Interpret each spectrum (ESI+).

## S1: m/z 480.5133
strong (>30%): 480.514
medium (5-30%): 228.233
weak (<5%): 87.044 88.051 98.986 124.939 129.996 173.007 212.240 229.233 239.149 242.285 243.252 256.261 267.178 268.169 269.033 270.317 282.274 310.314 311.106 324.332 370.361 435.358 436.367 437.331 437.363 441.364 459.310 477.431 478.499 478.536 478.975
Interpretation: Best ion formula, uncertain: C32H66NO+. RT 9.4 min.

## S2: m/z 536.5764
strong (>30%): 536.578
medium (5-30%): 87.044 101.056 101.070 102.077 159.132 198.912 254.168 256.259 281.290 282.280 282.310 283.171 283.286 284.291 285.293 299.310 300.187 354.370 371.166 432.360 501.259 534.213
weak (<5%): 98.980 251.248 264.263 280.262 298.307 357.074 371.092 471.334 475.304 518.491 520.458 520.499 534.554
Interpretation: Best ion formula, uncertain: C36H74NO+. RT 9.4 min.

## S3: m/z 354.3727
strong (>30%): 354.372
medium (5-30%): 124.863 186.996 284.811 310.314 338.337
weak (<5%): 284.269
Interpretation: Best ion formula, uncertain: C23H48NO+. This scan alone may not settle the call. RT 9.5 min.

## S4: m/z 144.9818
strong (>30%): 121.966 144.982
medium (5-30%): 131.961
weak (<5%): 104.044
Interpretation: Best ion formula, uncertain: C2H7ClO3P+. This scan alone may not settle the call. Some main peaks are unassigned, so the spectrum may be mixed. RT 9.5 min.

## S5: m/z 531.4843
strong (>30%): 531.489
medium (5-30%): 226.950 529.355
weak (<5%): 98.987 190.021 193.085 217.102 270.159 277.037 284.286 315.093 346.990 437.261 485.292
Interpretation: Ion formula C32H64N2NaO2+; adduct and structure open. This ion alone may not settle the call. RT 9.7 min.

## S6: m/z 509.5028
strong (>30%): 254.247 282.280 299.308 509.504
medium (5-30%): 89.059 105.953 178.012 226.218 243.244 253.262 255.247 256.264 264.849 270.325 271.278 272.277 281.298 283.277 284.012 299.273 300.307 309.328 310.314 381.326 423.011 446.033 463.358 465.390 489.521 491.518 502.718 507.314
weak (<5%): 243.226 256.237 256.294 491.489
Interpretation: Best ion formula, uncertain: C32H65N2O2+. This scan alone may not settle the call. RT 9.7 min.

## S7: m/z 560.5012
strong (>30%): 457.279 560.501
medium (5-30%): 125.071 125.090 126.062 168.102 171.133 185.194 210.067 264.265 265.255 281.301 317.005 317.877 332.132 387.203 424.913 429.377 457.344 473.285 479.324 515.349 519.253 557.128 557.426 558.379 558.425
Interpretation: Best ion formula, uncertain: C36H66NO3+. This scan alone may not settle the call. RT 9.9 min.

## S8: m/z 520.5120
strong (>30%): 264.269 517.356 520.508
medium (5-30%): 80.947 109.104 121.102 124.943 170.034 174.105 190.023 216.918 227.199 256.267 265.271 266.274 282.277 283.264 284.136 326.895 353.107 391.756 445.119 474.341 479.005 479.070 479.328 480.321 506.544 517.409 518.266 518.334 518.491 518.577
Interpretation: Ion formula C34H66NO2+; adduct and structure open. This scan alone may not settle the call. RT 9.9 min.

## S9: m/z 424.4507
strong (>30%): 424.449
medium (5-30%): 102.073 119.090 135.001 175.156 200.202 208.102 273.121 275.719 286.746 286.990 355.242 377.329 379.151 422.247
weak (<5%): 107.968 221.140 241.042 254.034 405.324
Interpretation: Best ion formula, uncertain: C28H58NO+. This scan alone may not settle the call. RT 9.9 min.

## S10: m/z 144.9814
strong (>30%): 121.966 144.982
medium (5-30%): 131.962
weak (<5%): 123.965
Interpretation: Likely inorganic or metal-containing ion. RT 10.1 min.

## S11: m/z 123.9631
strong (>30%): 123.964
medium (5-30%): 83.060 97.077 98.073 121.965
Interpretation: Likely inorganic or metal-containing ion. This scan alone may not settle the call. RT 10.1 min.

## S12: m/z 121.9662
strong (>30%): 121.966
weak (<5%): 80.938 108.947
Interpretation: Likely inorganic or metal-containing ion. RT 10.2 min.

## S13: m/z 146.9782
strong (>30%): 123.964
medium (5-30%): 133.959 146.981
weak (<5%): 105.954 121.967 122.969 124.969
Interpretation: Likely inorganic or metal-containing ion. RT 10.2 min.

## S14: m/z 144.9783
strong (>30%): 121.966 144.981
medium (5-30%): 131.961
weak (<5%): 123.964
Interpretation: Likely inorganic or metal-containing ion. This scan alone may not settle the call. RT 10.2 min.

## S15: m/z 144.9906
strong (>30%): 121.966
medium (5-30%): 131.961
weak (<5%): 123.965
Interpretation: Likely inorganic or metal-containing ion. This scan alone may not settle the call. RT 10.3 min.

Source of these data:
Sample origin: Homo sapiens
Mass spectrometer: maXis
Study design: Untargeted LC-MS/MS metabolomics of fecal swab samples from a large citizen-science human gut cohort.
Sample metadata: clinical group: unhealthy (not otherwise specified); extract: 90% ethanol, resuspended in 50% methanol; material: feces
Data set: AmericanGut3K dataset
MassIVE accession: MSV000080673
